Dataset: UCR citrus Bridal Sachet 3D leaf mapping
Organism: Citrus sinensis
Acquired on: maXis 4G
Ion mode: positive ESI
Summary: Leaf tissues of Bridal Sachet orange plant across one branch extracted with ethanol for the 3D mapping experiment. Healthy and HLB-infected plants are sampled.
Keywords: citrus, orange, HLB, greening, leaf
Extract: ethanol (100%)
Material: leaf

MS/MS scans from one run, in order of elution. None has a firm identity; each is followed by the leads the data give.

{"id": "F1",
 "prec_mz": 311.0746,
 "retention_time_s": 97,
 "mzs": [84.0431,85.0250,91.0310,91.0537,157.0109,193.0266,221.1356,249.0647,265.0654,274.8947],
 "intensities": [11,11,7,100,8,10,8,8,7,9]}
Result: Likely formula C14H14O8 ([M+H]+, ion C14H15O8+). A better scan would help confirm this. (p = 0.79)

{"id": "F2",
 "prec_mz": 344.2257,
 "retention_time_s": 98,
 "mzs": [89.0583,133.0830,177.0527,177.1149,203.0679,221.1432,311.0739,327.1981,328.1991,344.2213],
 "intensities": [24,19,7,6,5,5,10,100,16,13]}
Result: Precursor loses NH3 to 327.1981. [M+NH4]+ of C14H30O8, probably heptaethylene glycol, OCCOCCOCCOCCOCCOCCOCCO. Likely class: Organooxygen compounds. A better scan would help confirm this. (p = 0.89).
Structure candidates for C14H30O8 [M+NH4]+, most likely first: heptaethylene glycol, OCCOCCOCCOCCOCCOCCOCCO: 0.89 | other: 0.11

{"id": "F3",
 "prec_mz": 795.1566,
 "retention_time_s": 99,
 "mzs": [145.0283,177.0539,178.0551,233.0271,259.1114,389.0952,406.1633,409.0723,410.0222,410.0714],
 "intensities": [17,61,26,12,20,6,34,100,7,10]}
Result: [2M+Na]+ of C16H18O11, probably O-Feruloylgalactaric acid, COc1cc(C=CC(=O)OC(C(=O)O)C(O)C(O)C(O)C(=O)O)ccc1O. Likely class: Organooxygen compounds. Another ion of the same compound would help confirm this. (p = 0.79)

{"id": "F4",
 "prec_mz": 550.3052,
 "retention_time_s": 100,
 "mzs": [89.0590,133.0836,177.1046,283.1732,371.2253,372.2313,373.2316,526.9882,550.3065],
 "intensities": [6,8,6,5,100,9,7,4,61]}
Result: Likely formula C22H44O14 ([M+NH4]+, ion C22H48NO14+). Likely class: Organooxygen compounds. A better scan would help confirm this. (p = 0.88).
Structure candidates for C22H44O14 [M+NH4]+, most likely first: OCCOCCOCCOCCOCCOCCOCCOCCOC1OC(CO)C(O)C(O)C1O (in silico): 0.16 | other: 0.84

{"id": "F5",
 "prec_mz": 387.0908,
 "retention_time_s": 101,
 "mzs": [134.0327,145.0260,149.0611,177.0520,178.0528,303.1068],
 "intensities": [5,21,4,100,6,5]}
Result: The ion is C16H19O11+. A better scan would help confirm this. Some main peaks are unassigned, so the spectrum may be mixed.

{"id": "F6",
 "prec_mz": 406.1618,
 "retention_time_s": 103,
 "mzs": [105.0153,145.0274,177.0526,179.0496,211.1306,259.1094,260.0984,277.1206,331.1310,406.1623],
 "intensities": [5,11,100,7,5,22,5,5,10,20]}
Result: Precursor loses C2H5NO2 to 331.1310. Best ion formula, uncertain: C24H24NO5+. A better scan would help confirm this. (p = 0.80)

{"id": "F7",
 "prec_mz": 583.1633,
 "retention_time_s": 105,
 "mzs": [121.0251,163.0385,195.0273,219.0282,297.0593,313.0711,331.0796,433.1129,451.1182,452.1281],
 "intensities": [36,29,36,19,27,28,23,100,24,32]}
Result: Precursor loses C5H8O4 to 451.1182. Best ion formula, uncertain: C26H31O15+. (p = 0.59)

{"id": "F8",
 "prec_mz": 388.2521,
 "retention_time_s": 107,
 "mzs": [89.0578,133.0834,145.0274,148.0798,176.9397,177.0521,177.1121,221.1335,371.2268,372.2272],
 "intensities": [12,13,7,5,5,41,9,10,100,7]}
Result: Precursor loses NH3 to 371.2268. [M+NH4]+ of C16H34O9, probably Octaethylene glycol, OCCOCCOCCOCCOCCOCCOCCOCCO. Likely class: Organooxygen compounds. A better scan would help confirm this. (p = 0.85).
Structure candidates for C16H34O9 [M+NH4]+, most likely first: Octaethylene glycol, OCCOCCOCCOCCOCCOCCOCCOCCO: 0.85 | other: 0.15
